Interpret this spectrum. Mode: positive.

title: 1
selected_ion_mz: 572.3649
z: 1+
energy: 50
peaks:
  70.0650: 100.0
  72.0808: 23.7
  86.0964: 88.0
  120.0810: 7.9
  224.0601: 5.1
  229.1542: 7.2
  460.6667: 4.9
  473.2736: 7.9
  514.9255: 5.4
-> Fragments with one fitting formula: 120.0810 C8H10N+, 86.0964 C5H12N+, 72.0808 C4H10N+, 70.0650 C4H8N+. Possible markers: 86.0964 (leucine or isoleucine immonium), 70.0650 (proline immonium). No confident formula. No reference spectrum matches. The spectrum may be mixed. Retention 105 s.

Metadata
Instrument: Thermo Orbitrap Exploris 240
This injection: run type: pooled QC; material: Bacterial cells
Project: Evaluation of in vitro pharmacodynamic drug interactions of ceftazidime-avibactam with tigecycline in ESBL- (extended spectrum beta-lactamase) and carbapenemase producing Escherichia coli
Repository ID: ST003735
